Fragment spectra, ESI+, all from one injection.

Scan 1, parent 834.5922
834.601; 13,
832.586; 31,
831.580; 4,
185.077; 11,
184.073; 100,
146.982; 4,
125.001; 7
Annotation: Likely the lipid PC 40:7 (C48H82NO8P, [M+H]+). What was isolated is the M+2 isotope of that ion. Observed at 13.5 min.

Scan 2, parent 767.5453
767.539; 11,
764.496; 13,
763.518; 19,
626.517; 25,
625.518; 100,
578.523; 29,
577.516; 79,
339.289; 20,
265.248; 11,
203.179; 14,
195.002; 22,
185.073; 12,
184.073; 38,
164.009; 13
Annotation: Best ion formula, uncertain: C43H77NO8P+. What was isolated is the M+1 isotope of that ion. Observed at 13.5 min.

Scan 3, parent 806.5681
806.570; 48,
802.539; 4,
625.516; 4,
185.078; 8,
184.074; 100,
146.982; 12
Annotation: Ion C46H81NO8P+, likely [M+H]+ of C46H80NO8P; structure open. Likely class: Glycerophospholipids. Observed at 13.2 min.

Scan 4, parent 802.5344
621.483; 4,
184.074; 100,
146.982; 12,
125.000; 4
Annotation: Likely the lipid PC 38:8 (C46H76NO8P, [M+H]+). Observed at 14.1 min.

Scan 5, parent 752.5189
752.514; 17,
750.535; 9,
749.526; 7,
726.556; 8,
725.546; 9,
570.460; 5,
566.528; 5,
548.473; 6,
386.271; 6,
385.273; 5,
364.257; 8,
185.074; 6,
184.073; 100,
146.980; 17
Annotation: Ion C42H75NO8P+, likely [M+H]+ of C42H74NO8P; structure open. This scan alone may not settle the call. Observed at 14.0 min.
Peak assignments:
  m/z 386.271 C24H36NO3+

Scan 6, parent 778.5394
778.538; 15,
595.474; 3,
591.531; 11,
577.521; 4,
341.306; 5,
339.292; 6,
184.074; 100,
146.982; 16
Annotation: Ion C44H77NO8P+, likely [M+H]+ of C44H76NO8P; structure open. Likely class: Glycerophospholipids. This scan alone may not settle the call. Observed at 14.0 min.
Peak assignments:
  m/z 339.292 C21H39O3+
  m/z 341.306 C21H41O3+
  m/z 778.538 precursor

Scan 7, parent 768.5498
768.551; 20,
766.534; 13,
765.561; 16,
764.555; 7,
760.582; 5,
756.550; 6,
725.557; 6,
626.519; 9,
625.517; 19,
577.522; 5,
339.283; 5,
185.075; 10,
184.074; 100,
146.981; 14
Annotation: Ion C43H79NO8P+, likely [M+H]+ of C43H78NO8P; structure open. Likely class: Glycerophospholipids. Observed at 14.1 min.
Peak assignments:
  m/z 577.522 C37H69O4+
  m/z 768.551 precursor

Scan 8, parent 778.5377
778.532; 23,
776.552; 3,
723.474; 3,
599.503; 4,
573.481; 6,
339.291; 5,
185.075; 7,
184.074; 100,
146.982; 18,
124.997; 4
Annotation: Ion C44H77NO8P+, likely [M+H]+ of C44H76NO8P; structure open. Observed at 13.3 min.
Peak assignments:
  m/z 339.291 C21H39O3+
  m/z 778.532 precursor

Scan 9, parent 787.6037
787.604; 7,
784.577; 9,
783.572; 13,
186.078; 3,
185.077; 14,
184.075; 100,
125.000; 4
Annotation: The ion is C44H85NO8P+. Likely class: Glycerophospholipids. What was isolated is the M+1 isotope of that ion. Observed at 15.4 min.

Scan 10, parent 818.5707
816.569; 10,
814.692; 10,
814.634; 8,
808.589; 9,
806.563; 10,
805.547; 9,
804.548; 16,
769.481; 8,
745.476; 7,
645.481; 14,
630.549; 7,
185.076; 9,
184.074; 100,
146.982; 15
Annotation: Best ion formula, uncertain: C47H81NO8P+. Observed at 14.1 min.
Peak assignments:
  m/z 630.549 C40H72NO4+
  m/z 745.476 C43H70O8P+ (loss of C4H11N)

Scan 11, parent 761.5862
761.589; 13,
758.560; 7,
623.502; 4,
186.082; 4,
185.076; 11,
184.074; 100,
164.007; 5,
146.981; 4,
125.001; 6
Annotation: Likely the lipid PC 34:1 (C42H82NO8P, [M+H]+). What was isolated is the M+1 isotope of that ion. Observed at 15.2 min.

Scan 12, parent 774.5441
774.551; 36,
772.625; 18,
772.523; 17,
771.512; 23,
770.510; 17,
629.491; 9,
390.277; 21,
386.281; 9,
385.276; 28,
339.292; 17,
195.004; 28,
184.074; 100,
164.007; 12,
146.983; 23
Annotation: Best ion formula, uncertain: C45H77NO7P+. Observed at 13.6 min.
Peak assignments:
  m/z 339.292 C21H39O3+
  m/z 774.551 precursor

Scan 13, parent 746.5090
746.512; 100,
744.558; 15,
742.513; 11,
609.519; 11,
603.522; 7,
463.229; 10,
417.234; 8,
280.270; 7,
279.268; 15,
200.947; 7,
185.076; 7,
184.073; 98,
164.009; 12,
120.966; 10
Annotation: Best ion formula, uncertain: C43H73NO7P+. This scan alone may not settle the call. Observed at 14.1 min.
Peak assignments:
  m/z 279.268 C19H35O+
  m/z 463.229 C25H36O6P+
  m/z 746.512 precursor

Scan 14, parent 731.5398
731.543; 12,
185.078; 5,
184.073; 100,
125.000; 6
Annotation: Likely the lipid PC 32:2 (C40H76NO8P, [M+H]+). What was isolated is the M+1 isotope of that ion. Observed at 14.3 min.

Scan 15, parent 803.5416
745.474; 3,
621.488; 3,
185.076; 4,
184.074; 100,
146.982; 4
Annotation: Likely the lipid PC 38:8 (C46H76NO8P, [M+H]+). What was isolated is the M+1 isotope of that ion. Observed at 14.1 min.

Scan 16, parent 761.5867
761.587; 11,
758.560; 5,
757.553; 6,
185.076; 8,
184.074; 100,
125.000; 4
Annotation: Likely the lipid PC 34:1 (C42H82NO8P, [M+H]+). What was isolated is the M+1 isotope of that ion. Observed at 14.1 min.

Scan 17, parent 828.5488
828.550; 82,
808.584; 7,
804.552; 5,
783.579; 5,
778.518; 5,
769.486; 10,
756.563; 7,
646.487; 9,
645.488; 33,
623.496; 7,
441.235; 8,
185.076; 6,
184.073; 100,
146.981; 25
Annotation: Best ion formula, uncertain: C46H80NNaO8P+. Likely class: Glycerophospholipids. This scan alone may not settle the call. Observed at 14.0 min.
Peak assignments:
  m/z 756.563 C44H80NNaO5P+ (loss of C2O3)
  m/z 828.550 precursor

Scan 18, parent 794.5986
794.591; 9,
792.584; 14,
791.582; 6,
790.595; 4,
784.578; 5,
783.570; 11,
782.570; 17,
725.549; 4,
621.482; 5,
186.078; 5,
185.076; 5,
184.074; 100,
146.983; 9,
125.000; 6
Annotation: Best ion formula, uncertain: C44H86NNaO7P+. This ion alone may not settle the call. Observed at 15.4 min.
Peak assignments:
  m/z 621.482 C34H70O7P+

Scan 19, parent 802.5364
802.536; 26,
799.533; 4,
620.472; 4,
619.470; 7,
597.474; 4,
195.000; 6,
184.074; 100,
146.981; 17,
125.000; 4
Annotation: Best ion formula, uncertain: C44H78NNaO8P+. Likely class: Glycerophospholipids. This scan alone may not settle the call. Observed at 13.0 min.

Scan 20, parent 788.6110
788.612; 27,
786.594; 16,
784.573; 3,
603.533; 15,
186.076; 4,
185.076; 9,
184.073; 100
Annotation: Likely the lipid PC 36:1 (C44H86NO8P, [M+H]+). This scan alone may not settle the call. Observed at 13.4 min.
Peak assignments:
  m/z 603.533 C39H71O4+
  m/z 788.612 precursor

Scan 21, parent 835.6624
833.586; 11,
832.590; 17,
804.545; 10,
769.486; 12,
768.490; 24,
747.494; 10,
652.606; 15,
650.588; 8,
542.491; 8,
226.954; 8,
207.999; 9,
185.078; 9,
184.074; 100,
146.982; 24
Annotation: Best ion formula, uncertain: C47H93N2NaO6P+. Observed at 14.2 min.
Peak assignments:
  m/z 207.999 C3H8NNaO6P+

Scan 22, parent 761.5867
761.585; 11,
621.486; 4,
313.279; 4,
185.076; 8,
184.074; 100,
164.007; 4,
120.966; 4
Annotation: Likely the lipid PC 34:1 (C42H82NO8P, [M+H]+). What was isolated is the M+1 isotope of that ion. Observed at 13.5 min.

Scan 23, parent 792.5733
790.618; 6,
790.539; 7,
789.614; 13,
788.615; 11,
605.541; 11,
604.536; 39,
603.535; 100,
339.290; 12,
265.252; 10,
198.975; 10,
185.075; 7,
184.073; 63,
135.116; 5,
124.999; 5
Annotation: The ion is C42H83NO10P+. Likely class: Glycerophospholipids. This scan alone may not settle the call. Observed at 13.1 min.
Peak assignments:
  m/z 135.116 C10H15+
  m/z 265.252 C18H33O+
  m/z 339.290 C21H39O3+
  m/z 603.535 C39H71O4+

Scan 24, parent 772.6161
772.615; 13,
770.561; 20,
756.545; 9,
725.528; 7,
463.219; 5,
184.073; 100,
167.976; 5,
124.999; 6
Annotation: Likely the lipid PC O-36:2 (C44H86NO7P, [M+H]+). Observed at 15.3 min.

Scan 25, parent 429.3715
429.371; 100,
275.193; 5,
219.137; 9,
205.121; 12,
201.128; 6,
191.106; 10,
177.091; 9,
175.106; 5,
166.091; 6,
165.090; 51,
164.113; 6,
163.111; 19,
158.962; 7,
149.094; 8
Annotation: The ion is C29H49O2+. This scan alone may not settle the call. Observed at 12.7 min.
Peak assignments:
  m/z 163.111 C11H15O+
  m/z 165.090 C10H13O2+
  m/z 177.091 C11H13O2+
  m/z 191.106 C12H15O2+
  m/z 201.128 C14H17O+
  m/z 219.137 C14H19O2+
  m/z 429.371 precursor
Ranked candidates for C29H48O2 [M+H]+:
  Cc1c(C)c2c(c(C)c1O)CCC(C)(C=CCC(C)CCCC(C)CCCC(C)C)O2, p=30%
  something else, p=70%

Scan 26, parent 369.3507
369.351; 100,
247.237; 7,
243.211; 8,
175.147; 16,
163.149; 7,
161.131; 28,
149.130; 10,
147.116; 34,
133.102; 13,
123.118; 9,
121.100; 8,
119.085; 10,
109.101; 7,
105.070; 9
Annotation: Tentatively Cholesterol, CC(C)CCCC(C)C1CCC2C3CC=C4CC(O)CCC4(C)C3CCC12C (C27H46O, [M+H-H2O]+). Likely class: Steroids and steroid derivatives. Observed at 13.4 min.
Peak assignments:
  m/z 105.070 C8H9+
  m/z 109.101 C8H13+
  m/z 119.085 C9H11+
  m/z 121.100 C9H13+
  m/z 123.118 C9H15+
  m/z 133.102 C10H13+
  m/z 147.116 C11H15+
  m/z 163.149 C12H19+
  m/z 243.211 C18H27+
  m/z 369.351 precursor
Ranked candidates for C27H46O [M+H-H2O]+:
  Cholesterol, CC(C)CCCC(C)C1CCC2C3CC=C4CC(O)CCC4(C)C3CCC12C, p=60%
  something else, p=40%

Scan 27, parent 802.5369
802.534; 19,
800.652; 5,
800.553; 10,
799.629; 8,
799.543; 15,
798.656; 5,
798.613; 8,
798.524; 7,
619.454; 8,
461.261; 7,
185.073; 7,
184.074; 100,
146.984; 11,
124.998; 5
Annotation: Best ion formula, uncertain: C44H78NNaO8P+. This scan alone may not settle the call. Observed at 13.5 min.
Peak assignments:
  m/z 461.261 C21H43NaO7P+
  m/z 802.534 precursor

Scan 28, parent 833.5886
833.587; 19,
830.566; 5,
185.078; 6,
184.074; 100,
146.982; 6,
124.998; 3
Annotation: Likely the lipid PC 40:7 (C48H82NO8P, [M+H]+). What was isolated is the M+1 isotope of that ion. Observed at 14.1 min.

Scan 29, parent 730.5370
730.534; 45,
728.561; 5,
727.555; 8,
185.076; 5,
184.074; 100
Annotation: Ion C40H77NO8P+, likely [M+H]+ of C40H76NO8P; structure open. Likely class: Glycerophospholipids. Observed at 15.2 min.

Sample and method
Species: Homo sapiens
Mass spectrometer: maXis
Clinical group: cystic fibrosis
Extract: ethyl acetate:methanol:water 2:2:1
Material: lung tissue
Study: Cystic Fibrosis Human lung tissue
MassIVE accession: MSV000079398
